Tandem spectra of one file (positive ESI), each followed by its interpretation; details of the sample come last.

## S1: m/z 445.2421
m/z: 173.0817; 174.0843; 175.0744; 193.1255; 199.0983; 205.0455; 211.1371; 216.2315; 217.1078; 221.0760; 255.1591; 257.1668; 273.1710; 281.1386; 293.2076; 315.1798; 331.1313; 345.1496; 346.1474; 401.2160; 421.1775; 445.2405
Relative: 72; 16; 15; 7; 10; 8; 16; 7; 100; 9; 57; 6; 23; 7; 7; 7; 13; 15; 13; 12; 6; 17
ion: -; -; C11H11O2+; -; -; -; -; -; C10H17O5+; -; C14H23O4+; -; -; C15H21O5+; -; C16H27O6+; -; -; -; C20H33O8+ (loss of C2H4O); -; C22H37O9+ (precursor)
Best ion formula, uncertain: C22H37O9+. This ion alone may not settle the call. Observed at 5.8 min.

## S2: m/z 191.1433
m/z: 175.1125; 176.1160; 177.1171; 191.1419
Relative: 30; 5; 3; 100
ion: C12H15O+ (loss of CH4); -; -; C13H19O+ (precursor)
The ion is C13H19O+. A better scan would help confirm this. Observed at 7.5 min.
Candidates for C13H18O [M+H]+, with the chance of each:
3-(4-Isopropylphenyl)isobutyraldehyde, CC(C=O)Cc1ccc(C(C)C)cc1 0.21
1,3,8-trimethyl-4,6,7,8-tetrahydro-3H-naphthalen-2-one, CC1=C2C(=CCCC2C)CC(C)C1=O 0.06
other 0.73

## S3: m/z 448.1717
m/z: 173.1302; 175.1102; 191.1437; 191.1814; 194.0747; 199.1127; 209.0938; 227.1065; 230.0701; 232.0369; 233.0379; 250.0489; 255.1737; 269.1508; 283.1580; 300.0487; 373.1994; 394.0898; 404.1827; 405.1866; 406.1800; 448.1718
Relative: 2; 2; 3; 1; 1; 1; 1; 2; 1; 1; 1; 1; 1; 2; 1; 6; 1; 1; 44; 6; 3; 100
ion: -; -; C13H19O+; -; -; -; -; C15H15O2+; -; -; -; -; -; -; -; -; -; -; C23H27NNaO4+ (loss of CO2); -; -; C24H27NNaO6+ (precursor)
Best ion formula, uncertain: C24H27NNaO6+. A better scan would help confirm this. Observed at 7.2 min.

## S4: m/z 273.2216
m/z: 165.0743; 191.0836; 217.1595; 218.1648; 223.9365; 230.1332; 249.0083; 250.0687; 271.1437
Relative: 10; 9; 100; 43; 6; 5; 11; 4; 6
ion: -; -; C15H21O+ (loss of C4H8); -; -; -; -; -; -
Likely formula C19H28O ([M+H]+, ion C19H29O+). A better scan would help confirm this. Observed at 7.6 min.

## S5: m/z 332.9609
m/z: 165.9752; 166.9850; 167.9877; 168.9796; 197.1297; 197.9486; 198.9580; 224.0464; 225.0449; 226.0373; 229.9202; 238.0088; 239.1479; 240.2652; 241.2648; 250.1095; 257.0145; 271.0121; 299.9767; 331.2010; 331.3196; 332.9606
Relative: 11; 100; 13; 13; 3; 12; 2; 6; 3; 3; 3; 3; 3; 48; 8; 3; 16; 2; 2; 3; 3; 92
Reads as inorganic or metal-containing ion. Observed at 7.3 min.

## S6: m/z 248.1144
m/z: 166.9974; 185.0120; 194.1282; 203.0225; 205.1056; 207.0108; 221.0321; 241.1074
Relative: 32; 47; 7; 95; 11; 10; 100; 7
Reads as metal adduct ion. Observed at 6.8 min.

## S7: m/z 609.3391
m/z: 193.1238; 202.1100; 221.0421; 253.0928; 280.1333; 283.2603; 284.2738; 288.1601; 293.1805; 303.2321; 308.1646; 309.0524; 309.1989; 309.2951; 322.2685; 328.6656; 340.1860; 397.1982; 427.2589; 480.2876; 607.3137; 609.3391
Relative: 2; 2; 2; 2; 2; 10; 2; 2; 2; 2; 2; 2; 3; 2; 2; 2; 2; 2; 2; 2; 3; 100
Best ion formula, uncertain: C34H50NaO8+. This ion alone may not settle the call. Observed at 7.5 min.

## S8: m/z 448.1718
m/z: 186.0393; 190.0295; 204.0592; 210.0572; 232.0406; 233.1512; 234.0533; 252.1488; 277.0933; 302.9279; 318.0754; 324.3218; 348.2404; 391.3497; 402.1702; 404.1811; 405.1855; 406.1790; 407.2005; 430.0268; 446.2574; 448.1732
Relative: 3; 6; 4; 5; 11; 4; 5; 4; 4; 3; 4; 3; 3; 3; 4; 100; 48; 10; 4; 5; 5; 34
ion: -; -; -; -; -; -; C13H9NNaO2+; -; -; -; -; -; -; -; -; C23H27NNaO4+ (loss of CO2); -; -; -; -; -; C24H27NNaO6+ (precursor)
Best ion formula, uncertain: C24H27NNaO6+. A better scan would help confirm this. Observed at 7.1 min.

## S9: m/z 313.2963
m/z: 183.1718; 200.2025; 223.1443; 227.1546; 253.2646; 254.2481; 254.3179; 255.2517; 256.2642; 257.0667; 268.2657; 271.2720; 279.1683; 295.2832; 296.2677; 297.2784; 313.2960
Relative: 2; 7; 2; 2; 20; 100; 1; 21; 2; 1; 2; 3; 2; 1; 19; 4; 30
Candidate ion formulas, none certain: C17H37N4O+ 0.84. The first would be C17H36N4O as [M+H]+. Under C17H37N4O+: main product ions: 254.2481 C16H32NO+, 253.2646 C16H33N2+. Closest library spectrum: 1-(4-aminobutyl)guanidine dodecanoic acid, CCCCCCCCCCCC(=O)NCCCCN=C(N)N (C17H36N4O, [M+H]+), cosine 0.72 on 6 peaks; too weak to name it. Observed at 5.4 min.

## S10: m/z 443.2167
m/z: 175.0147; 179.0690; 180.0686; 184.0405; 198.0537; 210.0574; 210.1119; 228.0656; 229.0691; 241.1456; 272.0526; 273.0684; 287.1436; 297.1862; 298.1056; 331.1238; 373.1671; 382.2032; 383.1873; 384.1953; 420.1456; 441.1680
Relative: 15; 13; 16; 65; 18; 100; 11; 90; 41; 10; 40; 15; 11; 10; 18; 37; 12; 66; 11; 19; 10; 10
Best ion formula, uncertain: C24H31N2O6+. This ion alone may not settle the call. Observed at 7.1 min.

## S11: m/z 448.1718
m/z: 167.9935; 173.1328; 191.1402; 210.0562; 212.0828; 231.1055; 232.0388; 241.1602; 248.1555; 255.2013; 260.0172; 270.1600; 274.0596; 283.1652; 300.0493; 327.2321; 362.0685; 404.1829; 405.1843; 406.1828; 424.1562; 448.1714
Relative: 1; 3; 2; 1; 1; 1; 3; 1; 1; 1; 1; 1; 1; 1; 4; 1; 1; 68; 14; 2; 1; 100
ion: -; -; -; -; -; -; -; -; -; -; -; -; -; -; C15H10NO6+; -; -; C23H27NNaO4+ (loss of CO2); -; -; -; C24H27NNaO6+ (precursor)
Best ion formula, uncertain: C24H27NNaO6+. A better scan would help confirm this. Observed at 7.2 min.

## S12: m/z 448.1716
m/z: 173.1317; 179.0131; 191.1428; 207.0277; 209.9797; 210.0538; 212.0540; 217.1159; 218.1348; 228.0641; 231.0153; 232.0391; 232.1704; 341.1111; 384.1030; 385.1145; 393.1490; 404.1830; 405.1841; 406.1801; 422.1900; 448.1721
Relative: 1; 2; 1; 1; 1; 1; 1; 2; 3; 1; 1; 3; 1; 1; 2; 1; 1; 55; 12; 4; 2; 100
ion: -; -; -; -; -; -; -; -; -; -; -; -; -; -; -; -; -; C23H27NNaO4+ (loss of CO2); -; -; -; C24H27NNaO6+ (precursor)
Best ion formula, uncertain: C24H27NNaO6+. A better scan would help confirm this. Observed at 7.2 min.

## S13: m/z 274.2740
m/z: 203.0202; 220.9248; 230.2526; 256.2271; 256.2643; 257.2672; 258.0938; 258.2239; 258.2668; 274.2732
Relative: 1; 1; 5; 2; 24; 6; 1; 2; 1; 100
ion: -; -; -; -; C16H34NO+ (loss of H2O); -; -; -; -; C16H36NO2+ (precursor)
Likely formula C16H35NO2 ([M+H]+, ion C16H36NO2+). A better scan would help confirm this. Observed at 5.3 min.
Candidates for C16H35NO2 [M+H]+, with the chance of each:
Lauryldiethanolamine, CCCCCCCCCCCCN(CCO)CCO 0.16
other 0.84

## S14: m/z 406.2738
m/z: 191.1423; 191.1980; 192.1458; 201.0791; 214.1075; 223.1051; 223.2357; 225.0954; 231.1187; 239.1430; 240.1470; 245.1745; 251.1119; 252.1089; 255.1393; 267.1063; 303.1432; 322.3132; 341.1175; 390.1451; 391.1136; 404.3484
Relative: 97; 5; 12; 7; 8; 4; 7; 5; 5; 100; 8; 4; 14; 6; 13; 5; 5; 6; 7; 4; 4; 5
ion: C13H19O+; -; -; -; -; -; -; -; -; C17H19O+; -; -; -; -; -; -; -; -; -; -; -; -
Best ion formula, uncertain: C27H36NO2+. A better scan would help confirm this. Observed at 7.4 min.

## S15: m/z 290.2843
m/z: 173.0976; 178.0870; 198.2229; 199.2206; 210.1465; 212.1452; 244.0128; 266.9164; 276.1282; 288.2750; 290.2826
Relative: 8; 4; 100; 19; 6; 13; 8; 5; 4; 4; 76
Best ion formula, uncertain: C20H36N+. Observed at 6.4 min.

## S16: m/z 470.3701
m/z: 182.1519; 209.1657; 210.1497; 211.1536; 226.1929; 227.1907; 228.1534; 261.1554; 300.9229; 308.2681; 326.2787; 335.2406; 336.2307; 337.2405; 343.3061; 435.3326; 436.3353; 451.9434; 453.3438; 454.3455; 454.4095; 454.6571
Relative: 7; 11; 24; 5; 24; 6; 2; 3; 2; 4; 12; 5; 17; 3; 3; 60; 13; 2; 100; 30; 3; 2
ion: -; -; C12H20NO2+; -; -; -; -; -; -; C18H34N3O+; C18H36N3O2+; -; C20H32O4+•; -; -; C24H43N4O3+ (loss of H2O + NH3); -; -; C24H45N4O4+ (loss of NH3); -; -; -
Likely formula C24H44N4O4 ([M+NH4]+, ion C24H48N5O4+). Observed at 3.3 min.
Candidates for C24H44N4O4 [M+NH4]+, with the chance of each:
O=C1CCCCC(=O)NCCCCCCNC(=O)CCCCC(=O)NCCCCCCN1 0.45
O=C1CCCCCNC(=O)CCCCCNC(=O)CCCCCNC(=O)CCCCCN1 0.05
other 0.50

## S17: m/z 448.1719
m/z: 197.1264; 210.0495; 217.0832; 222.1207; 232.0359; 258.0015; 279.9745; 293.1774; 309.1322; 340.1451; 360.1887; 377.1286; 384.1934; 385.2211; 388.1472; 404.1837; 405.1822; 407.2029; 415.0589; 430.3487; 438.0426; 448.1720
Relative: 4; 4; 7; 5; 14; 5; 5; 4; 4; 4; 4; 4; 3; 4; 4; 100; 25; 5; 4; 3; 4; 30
ion: -; -; C11H14NaO3+; -; C13H7NNaO2+; -; -; -; -; -; -; -; -; -; -; C23H27NNaO4+ (loss of CO2); -; -; -; -; -; C24H27NNaO6+ (precursor)
Best ion formula, uncertain: C24H27NNaO6+. Observed at 7.1 min.

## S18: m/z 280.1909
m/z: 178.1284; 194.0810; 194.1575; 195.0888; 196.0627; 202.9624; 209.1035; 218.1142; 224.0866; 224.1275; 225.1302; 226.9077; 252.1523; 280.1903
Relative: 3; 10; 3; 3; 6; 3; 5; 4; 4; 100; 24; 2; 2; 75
ion: -; C10H12NO3+ (loss of C6H14); -; -; -; -; -; -; -; C12H18NO3+ (loss of C4H8); -; -; -; C16H26NO3+ (precursor)
Likely formula C16H25NO3 ([M+H]+, ion C16H26NO3+). A better scan would help confirm this. Observed at 6.5 min.

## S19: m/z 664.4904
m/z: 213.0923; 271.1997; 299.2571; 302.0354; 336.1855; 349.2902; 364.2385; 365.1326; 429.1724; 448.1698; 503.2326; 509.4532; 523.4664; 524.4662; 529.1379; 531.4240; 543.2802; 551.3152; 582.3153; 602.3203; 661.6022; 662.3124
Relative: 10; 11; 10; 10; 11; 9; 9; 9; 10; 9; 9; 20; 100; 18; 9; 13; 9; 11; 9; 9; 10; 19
Best ion formula, uncertain: C35H71NO8P+. Observed at 7.5 min.

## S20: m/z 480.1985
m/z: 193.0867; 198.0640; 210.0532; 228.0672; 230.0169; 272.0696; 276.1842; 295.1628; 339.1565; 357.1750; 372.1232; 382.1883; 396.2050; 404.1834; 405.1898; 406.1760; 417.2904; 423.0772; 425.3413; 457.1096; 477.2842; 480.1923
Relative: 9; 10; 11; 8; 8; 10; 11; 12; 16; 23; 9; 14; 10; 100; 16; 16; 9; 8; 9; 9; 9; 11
ion: C11H13O3+; C11H11NaO2+•; C11H9NNaO2+; -; -; -; -; -; C19H24NaO4+; -; -; -; -; -; -; -; -; -; -; -; -; -
Best ion formula, uncertain: C25H31NNaO7+. Observed at 7.3 min.

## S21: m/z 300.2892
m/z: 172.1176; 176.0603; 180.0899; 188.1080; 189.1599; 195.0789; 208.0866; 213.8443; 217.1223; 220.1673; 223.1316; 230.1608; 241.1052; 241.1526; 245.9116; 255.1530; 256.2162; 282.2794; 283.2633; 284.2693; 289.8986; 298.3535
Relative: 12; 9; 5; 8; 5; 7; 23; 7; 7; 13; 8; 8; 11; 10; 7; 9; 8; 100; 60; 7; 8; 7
ion: -; -; -; -; -; -; -; -; -; -; -; -; -; -; -; -; -; C18H36NO+ (loss of H2O); C18H35O2+ (loss of NH3); -; -; -
Likely formula C18H37NO2 ([M+H]+, ion C18H38NO2+). Observed at 7.5 min.
Candidates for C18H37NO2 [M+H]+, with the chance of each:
Palmitoylethanolamide, CCCCCCCCCCCCCCCC(=O)NCCO 0.24
other 0.76

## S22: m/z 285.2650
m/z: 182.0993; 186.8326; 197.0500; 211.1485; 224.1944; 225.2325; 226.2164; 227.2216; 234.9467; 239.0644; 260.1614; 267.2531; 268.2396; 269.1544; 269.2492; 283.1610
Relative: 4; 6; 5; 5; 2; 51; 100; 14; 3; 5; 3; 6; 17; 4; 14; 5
ion: -; -; -; -; -; C14H29N2+ (loss of CH4N2O); C14H28NO+ (loss of CH5N3); -; -; -; -; C15H31N4+ (loss of H2O); -; -; -; -
Likely formula C15H32N4O ([M+H]+, ion C15H33N4O+). Observed at 4.7 min.

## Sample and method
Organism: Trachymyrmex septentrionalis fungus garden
Instrument: maXis
Extract: dichloromethane/methanol
Method: C18 reversed phase, ESI, maXis Q-TOF
Material: fungus garden
Title: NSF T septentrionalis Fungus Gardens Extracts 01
